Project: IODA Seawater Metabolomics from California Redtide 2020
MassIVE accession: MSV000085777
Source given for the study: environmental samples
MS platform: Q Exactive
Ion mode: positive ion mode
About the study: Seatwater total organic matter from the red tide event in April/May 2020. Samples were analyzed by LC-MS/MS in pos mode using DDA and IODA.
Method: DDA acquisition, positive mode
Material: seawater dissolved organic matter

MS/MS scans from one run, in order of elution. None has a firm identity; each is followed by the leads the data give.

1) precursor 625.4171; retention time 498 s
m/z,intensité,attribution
285.181,100.0,C14H25N2O4+
210.113,57.6,C11H16NO3+
88.076,52.0,C4H10NO+
86.097,44.1,C5H12N+
229.155,29.3,C11H21N2O3+
170.118,27.7,C9H16NO2+
182.154,27.4,C11H20NO+
625.421,26.4,precursor
132.102,20.0,C6H14NO2+
203.139,11.2,C9H19N2O3+
183.149,10.7,C10H19N2O+
267.170,7.1,
97.065,6.3,C6H9O+
211.145,5.9,C11H19N2O2+
Assignment: Likely formula C32H56N4O8 ([M+H]+, ion C32H57N4O8+). Estimated probability 0.77.

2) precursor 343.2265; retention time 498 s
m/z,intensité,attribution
98.985,100.0,
143.010,96.1,
325.216,85.5,
243.099,82.6,
93.070,69.6,C7H9+
169.101,64.5,C13H13+
105.070,62.0,C8H9+
131.086,61.5,C10H11+
95.086,61.1,C7H11+
129.070,59.8,C10H9+
145.101,58.5,
119.086,57.8,C9H11+
143.086,55.9,C11H11+
343.226,54.3,precursor
Assignment: Ion formula C22H31O3+; adduct and structure open. Estimated probability 1.00.

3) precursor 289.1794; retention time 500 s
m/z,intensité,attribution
289.180,100.0,precursor
271.169,99.3,C18H23O2+ loss of H2O
151.075,82.8,C9H11O2+
90.977,53.8,
85.029,34.2,C4H5O2+
145.101,32.9,
133.101,32.6,
95.086,30.8,C7H11+
109.065,29.2,C7H9O+
107.086,25.1,C8H11+
173.097,24.6,C12H13O+
105.070,23.0,C8H9+
131.086,22.9,C10H11+
81.071,22.1,C6H9+
Assignment: Likely formula C18H24O3 ([M+H]+, ion C18H25O3+). A better scan would help confirm this. Estimated probability 0.77.

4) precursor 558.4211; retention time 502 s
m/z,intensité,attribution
117.091,100.0,C6H13O2+
175.133,42.1,C9H19O3+
115.076,13.8,C6H11O2+
233.174,11.5,C12H25O4+
113.096,9.4,C7H13O+
291.218,4.1,
97.065,4.0,C6H9O+
99.081,3.8,
119.086,3.8,
184.074,3.3,
95.086,2.9,
101.096,2.3,
104.107,2.3,
447.346,2.2,
Assignment: Tentatively PPG (9), CC(O)COC(C)COC(C)COC(C)COC(C)COC(C)COC(C)COC(C)COC(C)CO (C27H56O10, [M+NH4]+). Class: Organooxygen compounds. Estimated probability 0.66.
Possible structures for C27H56O10 [M+NH4]+ (probability): PPG (9), CC(O)COC(C)COC(C)COC(C)COC(C)COC(C)COC(C)COC(C)COC(C)CO 66% | none of these 34%

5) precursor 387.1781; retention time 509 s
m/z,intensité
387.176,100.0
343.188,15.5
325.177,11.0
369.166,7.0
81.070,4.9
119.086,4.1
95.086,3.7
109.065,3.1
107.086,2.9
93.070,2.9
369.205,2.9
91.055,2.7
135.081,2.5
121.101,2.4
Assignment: Precursor loses CO2 to 343.188. Small ions: 119.086 C9H11+, 109.065 C7H9O+, 107.086 C8H11+, 95.086 C7H11+, 93.070 C7H9+, 91.055 C7H7+, 81.070 C6H9+.

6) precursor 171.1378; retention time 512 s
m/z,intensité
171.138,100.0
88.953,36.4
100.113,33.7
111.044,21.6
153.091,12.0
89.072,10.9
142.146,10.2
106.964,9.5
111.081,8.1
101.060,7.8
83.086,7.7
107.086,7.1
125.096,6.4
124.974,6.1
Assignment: Likely formula C10H18O2 ([M+H]+, ion C10H19O2+). Much of the strong signal is not assigned to this ion.

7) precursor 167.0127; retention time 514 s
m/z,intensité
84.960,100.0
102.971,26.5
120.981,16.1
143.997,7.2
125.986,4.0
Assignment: Reads as inorganic or metal-containing ion. Estimated probability 0.80.

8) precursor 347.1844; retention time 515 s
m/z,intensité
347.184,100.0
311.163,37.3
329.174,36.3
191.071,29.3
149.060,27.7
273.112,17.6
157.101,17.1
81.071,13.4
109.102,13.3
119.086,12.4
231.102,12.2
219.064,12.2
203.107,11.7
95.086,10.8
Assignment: Precursor loses H2O to 329.174, 2 H2O to 311.163. Small ions: 157.101 C12H13+, 119.086 C9H11+, 109.102 C8H13+, 95.086 C7H11+, 81.071 C6H9+.

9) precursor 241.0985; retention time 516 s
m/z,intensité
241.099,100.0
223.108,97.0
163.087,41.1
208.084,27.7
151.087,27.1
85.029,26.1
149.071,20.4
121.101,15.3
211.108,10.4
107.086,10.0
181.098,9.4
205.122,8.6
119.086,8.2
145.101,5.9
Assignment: Small ions: 119.086 C9H11+, 107.086 C8H11+, 85.029 C4H5O2+.

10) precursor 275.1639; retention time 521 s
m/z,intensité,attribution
275.164,100.0,precursor
257.154,70.6,C17H21O2+ loss of H2O
215.143,42.3,C15H19O+ loss of C2H4O2
177.091,23.1,C11H13O2+ loss of C6H10O
135.044,23.1,C8H7O2+
137.060,14.8,C8H9O2+
121.101,14.8,
105.070,13.1,C8H9+
119.086,12.9,C9H11+
95.050,12.0,C6H7O+
93.070,10.9,C7H9+
178.099,10.9,C11H14O2+•
109.065,10.8,C7H9O+
210.951,10.8,
Assignment: Ion formula C17H23O3+; adduct and structure open. A better scan would help confirm this. Estimated probability 0.98.

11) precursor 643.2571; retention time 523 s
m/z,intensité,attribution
643.256,100.0,precursor
281.100,52.5,C12H18NaO6+
195.063,33.5,C8H12NaO4+
367.137,28.3,C16H24NaO8+
299.110,14.0,C12H20NaO7+
453.172,13.1,
385.146,12.5,C16H26NaO9+
539.210,8.7,C24H36NaO12+
213.074,8.3,C8H14NaO5+
471.179,7.5,
557.222,6.0,C24H38NaO13+ loss of C4H6O2
89.060,3.1,C4H9O2+
281.131,2.8,
95.086,2.3,C7H11+
Assignment: Likely CC(O)CC(=O)OC(C)CC(=O)OC(C)CC(=O)OC(C)CC(=O)OC(C)CC(=O)OC(C)CC(=O)OC(C)CC(=O)O (C28H44O15, [M+Na]+). Class: Carboxylic acids and derivatives. Estimated probability 0.78.
Possible structures for C28H44O15 [M+Na]+ (probability): CC(O)CC(=O)OC(C)CC(=O)OC(C)CC(=O)OC(C)CC(=O)OC(C)CC(=O)OC(C)CC(=O)OC(C)CC(=O)O 78% | none of these 22%

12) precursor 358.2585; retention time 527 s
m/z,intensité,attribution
277.180,100.0,C17H25O3+ loss of C2H11NO2
295.192,59.7,C17H27O4+ loss of C2H9NO
137.060,40.1,C8H9O2+
340.158,37.0,
249.186,19.3,C16H25O2+
121.102,18.8,
133.101,15.6,
277.213,14.6,
305.210,13.9,
79.055,13.7,C6H7+
107.086,13.5,C8H11+
95.086,12.9,C7H11+
81.071,12.8,C6H9+
93.070,12.0,C7H9+
Assignment: Likely formula C19H32O5 ([M+NH4]+, ion C19H36NO5+). Estimated probability 0.75.

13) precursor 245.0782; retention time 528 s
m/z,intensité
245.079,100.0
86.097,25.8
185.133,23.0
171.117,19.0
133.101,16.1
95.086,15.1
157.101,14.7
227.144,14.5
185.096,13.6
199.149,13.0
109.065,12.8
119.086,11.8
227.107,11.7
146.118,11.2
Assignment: Small ions: 119.086 C9H11+, 109.065 C7H9O+, 95.086 C7H11+, 86.097 C5H12N+.

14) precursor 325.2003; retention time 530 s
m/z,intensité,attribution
307.191,100.0,C18H27O4+ loss of H2O
289.216,57.8,
307.227,45.5,
121.101,42.2,
107.086,32.4,C8H11+
93.070,31.9,C7H9+
95.086,31.2,C7H11+
279.196,31.2,C17H27O3+ loss of CH2O2
109.065,31.2,C7H9O+
123.081,31.0,
81.071,30.7,C6H9+
141.054,30.6,C7H9O3+
119.086,26.4,C9H11+
263.201,24.9,C17H27O2+ loss of CH2O3
Assignment: Likely formula C18H28O5 ([M+H]+, ion C18H29O5+). Estimated probability 0.72.
Possible structures for C18H28O5 [M+H]+ (probability): Hymeglusin, CC(=CC(=O)O)C=C(C)CC(C)CCCCC1OC(=O)C1CO 15% | none of these 85%

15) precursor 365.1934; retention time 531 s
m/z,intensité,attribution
365.194,100.0,precursor
347.258,18.1,
329.175,8.4,
109.065,4.6,C7H9O+
347.183,4.2,C18H28NaO5+ loss of H2O
105.070,4.2,C8H9+
93.071,4.1,C7H9+
107.086,3.3,C8H11+
119.086,3.3,C9H11+
81.071,2.8,C6H9+
123.081,2.8,
109.102,2.8,C8H13+
121.101,2.7,
95.050,2.7,C6H7O+
Assignment: Likely formula C18H30O6 ([M+Na]+, ion C18H30NaO6+). Estimated probability 0.93.
